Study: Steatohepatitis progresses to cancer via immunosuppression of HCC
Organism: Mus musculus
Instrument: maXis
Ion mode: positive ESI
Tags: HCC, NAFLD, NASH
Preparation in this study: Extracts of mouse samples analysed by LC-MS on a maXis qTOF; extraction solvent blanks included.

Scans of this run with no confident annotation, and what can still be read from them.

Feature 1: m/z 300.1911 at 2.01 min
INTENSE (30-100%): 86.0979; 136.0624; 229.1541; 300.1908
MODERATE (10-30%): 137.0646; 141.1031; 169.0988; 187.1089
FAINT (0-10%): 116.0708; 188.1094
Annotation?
C14H26N3O4+; most likely C14H25N3O4 as [M+H]+. No structure assigned. A better scan would help confirm this. (p = 0.79).
Structure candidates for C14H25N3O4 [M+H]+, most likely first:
- Ala-Pro-Ile, CCC(C)C(NC(=O)C1CCCN1C(=O)C(C)N)C(=O)O, p=0.15
- Ala-Pro-Leu, CC(C)CC(NC(=O)C1CCCN1C(=O)C(C)N)C(=O)O, p=0.06
- not listed, p=0.79

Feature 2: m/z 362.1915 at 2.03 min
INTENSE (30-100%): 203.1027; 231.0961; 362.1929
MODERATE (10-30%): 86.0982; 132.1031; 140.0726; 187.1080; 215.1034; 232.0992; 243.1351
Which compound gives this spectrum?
Ion formula C15H28N3O7+; adduct and structure open. A better scan would help confirm this.

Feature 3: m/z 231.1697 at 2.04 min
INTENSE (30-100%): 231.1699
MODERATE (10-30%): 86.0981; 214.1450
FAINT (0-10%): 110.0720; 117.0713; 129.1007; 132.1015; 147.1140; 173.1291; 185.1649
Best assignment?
Neutral losses: CH2O2 to 185.1649. Fragment formulas: 214.1450 C11H20NO3+, 185.1649 C10H21N2O+, 173.1291 C8H17N2O2+, 132.1015 C6H14NO2+. C11H23N2O3+; most likely C11H22N2O3 as [M+H]+. No structure assigned.

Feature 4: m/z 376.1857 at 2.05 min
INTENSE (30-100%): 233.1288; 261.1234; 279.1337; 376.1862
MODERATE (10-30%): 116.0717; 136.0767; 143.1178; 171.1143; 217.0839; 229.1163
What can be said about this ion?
Peaks explained: 261.1234 C14H17N2O3+, 233.1288 C13H17N2O2+. C19H26N3O5+; most likely C19H25N3O5 as [M+H]+. No structure assigned. (p = 0.80).
Structure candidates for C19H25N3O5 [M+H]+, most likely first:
- Pro-Tyr-Pro, O=C(NC(Cc1ccc(O)cc1)C(=O)N1CCCC1C(=O)O)C1CCCN1, p=0.28
- O=C(NC(Cc1cccc(O)c1)C(=O)N1CCCC1C(=O)O)C1CCCN1 (in silico), p=0.04
- Tyr-Pro-Pro, NC(Cc1ccc(O)cc1)C(=O)N1CCCC1C(=O)N1CCCC1C(=O)O, p=0.04
- O=C(NC(Cc1ccccc1O)C(=O)N1CCCC1C(=O)O)C1CCCN1 (in silico), p=0.04
- not listed, p=0.60

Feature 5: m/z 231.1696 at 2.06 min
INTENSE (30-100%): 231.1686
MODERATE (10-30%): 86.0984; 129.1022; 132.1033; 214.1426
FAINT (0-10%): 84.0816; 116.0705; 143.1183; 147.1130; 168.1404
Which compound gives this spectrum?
Neutral losses: NH3 to 214.1426. Fragments with one fitting formula: 147.1130 C6H15N2O2+, 143.1183 C7H15N2O+, 116.0705 C5H10NO2+, 84.0816 C5H10N+.

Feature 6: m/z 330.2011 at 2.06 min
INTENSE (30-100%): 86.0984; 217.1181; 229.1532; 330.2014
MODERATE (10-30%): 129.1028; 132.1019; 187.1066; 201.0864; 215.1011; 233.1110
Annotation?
Assigned ions: 217.1181 C9H17N2O4+, 201.0864 C8H13N2O4+, 132.1019 C6H14NO2+, 129.1028 C6H13N2O+. C15H28N3O5+; most likely C15H27N3O5 as [M+H]+. No structure assigned.

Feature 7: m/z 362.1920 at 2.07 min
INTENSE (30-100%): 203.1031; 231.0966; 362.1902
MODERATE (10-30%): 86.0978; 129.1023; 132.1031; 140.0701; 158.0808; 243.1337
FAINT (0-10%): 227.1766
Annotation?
Main product ions: 243.1337 C11H19N2O4+, 231.0966 C9H15N2O5+, 203.1031 C8H15N2O4+, 158.0808 C7H12NO3+, 140.0701 C7H10NO2+, 129.1023 C6H13N2O+. Tentative composition C15H28N3O7+. (p = 0.55).
Structure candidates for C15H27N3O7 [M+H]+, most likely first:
- Thr-Glu-Ile, CCC(C)C(NC(=O)C(CCC(=O)O)NC(=O)C(N)C(C)O)C(=O)O, p=0.22
- Thr-Glu-Leu, CC(C)CC(NC(=O)C(CCC(=O)O)NC(=O)C(N)C(C)O)C(=O)O, p=0.09
- not listed, p=0.69

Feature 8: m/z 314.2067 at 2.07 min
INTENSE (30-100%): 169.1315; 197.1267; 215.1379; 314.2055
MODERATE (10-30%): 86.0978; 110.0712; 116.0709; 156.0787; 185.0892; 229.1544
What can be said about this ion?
Fragments with one fitting formula: 116.0709 C5H10NO2+, 110.0712 C5H8N3+.

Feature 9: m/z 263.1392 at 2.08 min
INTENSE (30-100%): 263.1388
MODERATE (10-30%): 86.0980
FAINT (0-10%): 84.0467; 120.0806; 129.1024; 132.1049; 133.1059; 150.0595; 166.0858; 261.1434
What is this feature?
Fragments: 129.1024 C6H13N2O+, 120.0806 C8H10N+. Tentative composition C14H19N2O3+.

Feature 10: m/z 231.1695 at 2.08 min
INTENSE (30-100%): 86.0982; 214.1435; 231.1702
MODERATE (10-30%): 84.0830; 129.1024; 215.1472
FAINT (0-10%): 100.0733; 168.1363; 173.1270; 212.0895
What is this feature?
Neutral losses: NH3 to 214.1435. Main product ions: 214.1435 C11H20NO3+, 129.1024 C6H13N2O+. C11H23N2O3+; most likely C11H22N2O3 as [M+H]+. No structure assigned.

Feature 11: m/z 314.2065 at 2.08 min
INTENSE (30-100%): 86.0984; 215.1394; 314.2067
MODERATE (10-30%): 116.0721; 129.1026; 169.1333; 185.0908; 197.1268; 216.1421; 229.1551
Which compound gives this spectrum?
Tentative composition C15H28N3O4+. A better scan would help confirm this. (p = 0.82)

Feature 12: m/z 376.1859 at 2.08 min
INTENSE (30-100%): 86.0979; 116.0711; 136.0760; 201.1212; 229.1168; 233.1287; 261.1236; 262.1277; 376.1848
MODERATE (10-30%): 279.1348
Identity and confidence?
Peaks explained: 261.1236 C14H17N2O3+, 233.1287 C13H17N2O2+, 136.0760 C8H10NO+, 116.0711 C5H10NO2+. C19H26N3O5+; most likely C19H25N3O5 as [M+H]+. No structure assigned. (p = 0.79).
Structure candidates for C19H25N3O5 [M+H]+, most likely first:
- Pro-Tyr-Pro, O=C(NC(Cc1ccc(O)cc1)C(=O)N1CCCC1C(=O)O)C1CCCN1, p=0.22
- Tyr-Pro-Pro, NC(Cc1ccc(O)cc1)C(=O)N1CCCC1C(=O)N1CCCC1C(=O)O, p=0.06
- O=C(NC(Cc1ccccc1O)C(=O)N1CCCC1C(=O)O)C1CCCN1 (in silico), p=0.04
- not listed, p=0.68

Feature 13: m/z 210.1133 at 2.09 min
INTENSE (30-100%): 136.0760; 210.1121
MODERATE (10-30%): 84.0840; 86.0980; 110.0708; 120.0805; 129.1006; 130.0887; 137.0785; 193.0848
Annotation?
Ion formula C11H16NO3+; adduct and structure open. A better scan would help confirm this.

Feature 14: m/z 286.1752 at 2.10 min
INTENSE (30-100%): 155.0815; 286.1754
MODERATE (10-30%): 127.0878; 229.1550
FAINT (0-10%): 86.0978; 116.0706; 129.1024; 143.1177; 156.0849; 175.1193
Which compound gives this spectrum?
C13H24N3O4+; most likely C13H23N3O4 as [M+H]+. No structure assigned. A better scan would help confirm this. (p = 0.89)

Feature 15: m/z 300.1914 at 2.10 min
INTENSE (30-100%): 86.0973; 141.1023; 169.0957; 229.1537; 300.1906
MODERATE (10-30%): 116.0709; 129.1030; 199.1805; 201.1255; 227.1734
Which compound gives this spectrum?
C14H26N3O4+; most likely C14H25N3O4 as [M+H]+. No structure assigned. (p = 0.94).
Structure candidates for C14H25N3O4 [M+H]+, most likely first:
- Ala-Pro-Ile, CCC(C)C(NC(=O)C1CCCN1C(=O)C(C)N)C(=O)O, p=0.14
- Ala-Pro-Leu, CC(C)CC(NC(=O)C1CCCN1C(=O)C(C)N)C(=O)O, p=0.07
- not listed, p=0.79

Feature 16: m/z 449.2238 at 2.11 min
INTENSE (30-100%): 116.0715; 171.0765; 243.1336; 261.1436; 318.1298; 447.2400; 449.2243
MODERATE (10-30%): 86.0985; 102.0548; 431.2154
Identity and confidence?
Neutral losses: H2O to 431.2154. Assigned ions: 318.1298 C12H20N3O7+, 261.1436 C11H21N2O5+, 243.1336 C11H19N2O4+, 171.0765 C7H11N2O3+, 116.0715 C5H10NO2+, 102.0548 C4H8NO2+. C18H33N4O9+; most likely C18H32N4O9 as [M+H]+. No structure assigned. (p = 0.87)

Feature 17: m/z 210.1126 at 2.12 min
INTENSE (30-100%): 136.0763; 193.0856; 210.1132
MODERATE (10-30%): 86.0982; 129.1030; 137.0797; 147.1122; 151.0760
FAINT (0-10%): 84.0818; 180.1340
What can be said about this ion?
Neutral losses: NH3 to 193.0856. C11H16NO3+; most likely C11H15NO3 as [M+H]+. No structure assigned. A better scan would help confirm this. (p = 0.84).
Structure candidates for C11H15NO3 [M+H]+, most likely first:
- Tyrosine ethyl ester, CCOC(=O)C(N)Cc1ccc(O)cc1, p=0.29
- not listed, p=0.71

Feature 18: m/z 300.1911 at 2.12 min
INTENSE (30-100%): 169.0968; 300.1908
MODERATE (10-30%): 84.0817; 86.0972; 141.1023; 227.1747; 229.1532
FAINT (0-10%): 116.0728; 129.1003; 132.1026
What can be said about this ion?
C14H26N3O4+; most likely C14H25N3O4 as [M+H]+. No structure assigned. A better scan would help confirm this. (p = 0.92).
Structure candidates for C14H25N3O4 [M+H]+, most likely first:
- Ala-Ile-Pro, CCC(C)C(NC(=O)C(C)N)C(=O)N1CCCC1C(=O)O, p=0.07
- Ala-Leu-Pro, CC(C)CC(NC(=O)C(C)N)C(=O)N1CCCC1C(=O)O, p=0.05
- Leu-Ala-Pro, CC(C)CC(N)C(=O)NC(C)C(=O)N1CCCC1C(=O)O, p=0.04
- not listed, p=0.84

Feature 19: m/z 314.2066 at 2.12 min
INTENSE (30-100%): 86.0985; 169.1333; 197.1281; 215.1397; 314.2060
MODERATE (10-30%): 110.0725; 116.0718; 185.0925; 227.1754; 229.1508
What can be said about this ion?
Tentative composition C15H28N3O4+. A better scan would help confirm this. (p = 0.82)

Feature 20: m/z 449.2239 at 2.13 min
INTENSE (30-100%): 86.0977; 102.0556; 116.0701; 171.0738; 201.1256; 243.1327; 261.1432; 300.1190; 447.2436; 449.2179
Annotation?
Fragments with one fitting formula: 116.0701 C5H10NO2+, 102.0556 C4H8NO2+.

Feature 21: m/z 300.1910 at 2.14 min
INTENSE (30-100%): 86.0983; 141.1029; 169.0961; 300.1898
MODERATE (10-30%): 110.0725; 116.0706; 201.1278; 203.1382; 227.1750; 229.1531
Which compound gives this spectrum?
Fragments with one fitting formula: 141.1029 C7H13N2O+, 116.0706 C5H10NO2+.

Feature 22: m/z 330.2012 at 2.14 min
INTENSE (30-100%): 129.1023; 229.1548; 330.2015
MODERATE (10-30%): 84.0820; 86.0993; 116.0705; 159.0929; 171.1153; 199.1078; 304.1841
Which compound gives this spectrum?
Fragments: 229.1548 C11H21N2O3+, 199.1078 C9H15N2O3+, 129.1023 C6H13N2O+, 116.0705 C5H10NO2+. C15H28N3O5+; most likely C15H27N3O5 as [M+H]+. No structure assigned. Class: Carboxylic acids and derivatives. (p = 0.78).
Structure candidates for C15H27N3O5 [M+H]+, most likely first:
- Thr-Pro-Ile, CCC(C)C(NC(=O)C1CCCN1C(=O)C(N)C(C)O)C(=O)O, p=0.22
- Thr-Pro-Leu, CC(C)CC(NC(=O)C1CCCN1C(=O)C(N)C(C)O)C(=O)O, p=0.11
- Thr-Ile-Pro, CCC(C)C(NC(=O)C(N)C(C)O)C(=O)N1CCCC1C(=O)O, p=0.05
- Thr-Leu-Pro, CC(C)CC(NC(=O)C(N)C(C)O)C(=O)N1CCCC1C(=O)O, p=0.05
- not listed, p=0.57

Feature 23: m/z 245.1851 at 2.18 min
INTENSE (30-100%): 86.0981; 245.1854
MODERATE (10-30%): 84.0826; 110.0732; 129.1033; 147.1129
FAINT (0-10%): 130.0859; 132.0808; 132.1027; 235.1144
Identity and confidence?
Ion formula C12H25N2O3+; adduct and structure open. A better scan would help confirm this. Some main peaks are unassigned, so the spectrum may be mixed.

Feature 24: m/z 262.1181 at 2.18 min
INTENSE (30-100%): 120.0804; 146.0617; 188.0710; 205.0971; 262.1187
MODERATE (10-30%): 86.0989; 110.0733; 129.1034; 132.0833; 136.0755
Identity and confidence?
Likely Glycyl-tryptophan, NCC(=O)NC(Cc1c[nH]c2ccccc12)C(=O)O or a close isomer (C13H15N3O3, [M+H]+). Class: Carboxylic acids and derivatives. A better scan would help confirm this. (p = 0.70).
Structure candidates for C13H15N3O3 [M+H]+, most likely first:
- Glycyl-tryptophan, NCC(=O)NC(Cc1c[nH]c2ccccc12)C(=O)O, p=0.70
- not listed, p=0.30

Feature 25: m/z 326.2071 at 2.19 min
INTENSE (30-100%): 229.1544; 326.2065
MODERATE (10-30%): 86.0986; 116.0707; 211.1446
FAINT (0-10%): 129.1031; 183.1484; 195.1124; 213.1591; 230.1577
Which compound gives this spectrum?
Fragments: 229.1544 C11H21N2O3+, 211.1446 C11H19N2O2+, 116.0707 C5H10NO2+. [M+H]+ of C16H27N3O4; a weak lead is Pro-Pro-Ile, CCC(C)C(NC(=O)C1CCCN1C(=O)C1CCCN1)C(=O)O or something close to it. Class: Polypeptides. (p = 0.50).
Structure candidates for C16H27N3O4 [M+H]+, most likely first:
- Pro-Ile-Pro, CCC(C)C(NC(=O)C1CCCN1)C(=O)N1CCCC1C(=O)O, p=0.20
- Pro-Pro-Ile, CCC(C)C(NC(=O)C1CCCN1C(=O)C1CCCN1)C(=O)O, p=0.11
- Pro-Leu-Pro, CC(C)CC(NC(=O)C1CCCN1)C(=O)N1CCCC1C(=O)O, p=0.08
- Pro-Pro-Leu, CC(C)CC(NC(=O)C1CCCN1C(=O)C1CCCN1)C(=O)O, p=0.05
- not listed, p=0.56

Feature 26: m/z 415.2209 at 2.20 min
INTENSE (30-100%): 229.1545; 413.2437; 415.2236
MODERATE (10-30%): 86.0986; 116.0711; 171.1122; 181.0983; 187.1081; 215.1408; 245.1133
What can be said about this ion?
Fragments with one fitting formula: 116.0711 C5H10NO2+.

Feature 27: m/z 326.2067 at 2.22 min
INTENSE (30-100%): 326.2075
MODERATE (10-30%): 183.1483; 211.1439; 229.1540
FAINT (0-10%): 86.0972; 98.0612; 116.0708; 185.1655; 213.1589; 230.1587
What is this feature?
Fragments: 229.1540 C11H21N2O3+, 211.1439 C11H19N2O2+. [M+H]+ of C16H27N3O4; a weak lead is Pro-Pro-Ile, CCC(C)C(NC(=O)C1CCCN1C(=O)C1CCCN1)C(=O)O or something close to it. Class: Polypeptides. (p = 0.51).
Structure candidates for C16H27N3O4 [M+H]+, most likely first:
- Pro-Ile-Pro, CCC(C)C(NC(=O)C1CCCN1)C(=O)N1CCCC1C(=O)O, p=0.20
- Pro-Pro-Ile, CCC(C)C(NC(=O)C1CCCN1C(=O)C1CCCN1)C(=O)O, p=0.11
- Pro-Leu-Pro, CC(C)CC(NC(=O)C1CCCN1)C(=O)N1CCCC1C(=O)O, p=0.08
- Pro-Pro-Leu, CC(C)CC(NC(=O)C1CCCN1C(=O)C1CCCN1)C(=O)O, p=0.05
- not listed, p=0.56

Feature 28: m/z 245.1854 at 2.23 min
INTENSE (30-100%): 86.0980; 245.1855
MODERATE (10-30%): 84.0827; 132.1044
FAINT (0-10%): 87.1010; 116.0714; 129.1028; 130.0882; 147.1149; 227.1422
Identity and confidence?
Ion formula C12H25N2O3+; adduct and structure open. A better scan would help confirm this. Some main peaks are unassigned, so the spectrum may be mixed.

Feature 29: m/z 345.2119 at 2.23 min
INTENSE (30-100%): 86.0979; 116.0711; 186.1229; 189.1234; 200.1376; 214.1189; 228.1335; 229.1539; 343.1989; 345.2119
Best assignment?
Peaks explained: 228.1335 C10H18N3O3+, 186.1229 C8H16N3O2+. C15H29N4O5+; most likely C15H28N4O5 as [M+H]+. No structure assigned.

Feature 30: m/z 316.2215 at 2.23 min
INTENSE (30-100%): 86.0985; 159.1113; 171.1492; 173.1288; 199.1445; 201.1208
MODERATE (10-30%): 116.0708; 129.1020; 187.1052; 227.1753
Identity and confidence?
C15H30N3O4+; most likely C15H29N3O4 as [M+H]+. No structure assigned. A better scan would help confirm this. (p = 0.73)

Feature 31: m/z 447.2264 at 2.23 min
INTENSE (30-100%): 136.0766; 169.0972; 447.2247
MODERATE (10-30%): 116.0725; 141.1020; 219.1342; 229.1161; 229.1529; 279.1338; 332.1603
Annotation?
No confident match or formula.

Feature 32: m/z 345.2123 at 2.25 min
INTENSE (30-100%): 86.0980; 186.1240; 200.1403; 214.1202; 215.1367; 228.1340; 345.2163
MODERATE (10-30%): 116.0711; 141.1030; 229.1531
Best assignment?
Main product ions: 228.1340 C10H18N3O3+, 200.1403 C9H18N3O2+, 186.1240 C8H16N3O2+, 141.1030 C7H13N2O+, 116.0711 C5H10NO2+. C15H29N4O5+; most likely C15H28N4O5 as [M+H]+. No structure assigned. (p = 0.96).
Structure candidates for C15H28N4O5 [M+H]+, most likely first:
- Asn-Val-Ile, CCC(C)C(NC(=O)C(NC(=O)C(N)CC(N)=O)C(C)C)C(=O)O, p=0.07
- Asn-Val-Leu, CC(C)CC(NC(=O)C(NC(=O)C(N)CC(N)=O)C(C)C)C(=O)O, p=0.05
- Asn-Ile-Val, CCC(C)C(NC(=O)C(N)CC(N)=O)C(=O)NC(C(=O)O)C(C)C, p=0.03
- not listed, p=0.85

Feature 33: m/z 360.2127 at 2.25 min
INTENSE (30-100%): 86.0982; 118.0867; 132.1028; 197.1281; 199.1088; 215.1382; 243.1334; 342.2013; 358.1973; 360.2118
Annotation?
Assigned ions: 342.2013 C16H28N3O5+, 243.1334 C11H19N2O4+, 215.1382 C10H19N2O3+, 199.1088 C9H15N2O3+, 197.1281 C10H17N2O2+, 118.0867 C5H12NO2+. C16H30N3O6+; most likely C16H29N3O6 as [M+H]+. No structure assigned. (p = 0.98).
Structure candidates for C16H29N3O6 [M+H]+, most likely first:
- Glu-Leu-Val, CC(C)CC(NC(=O)C(N)CCC(=O)O)C(=O)NC(C(=O)O)C(C)C, p=0.07
- Glu-Ile-Val, CCC(C)C(NC(=O)C(N)CCC(=O)O)C(=O)NC(C(=O)O)C(C)C, p=0.06
- not listed, p=0.87

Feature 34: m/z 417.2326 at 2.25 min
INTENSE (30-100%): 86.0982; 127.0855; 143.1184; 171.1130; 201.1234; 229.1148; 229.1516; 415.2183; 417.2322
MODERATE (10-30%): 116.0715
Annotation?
Tentative composition C18H33N4O7+. A better scan would help confirm this. (p = 0.66)
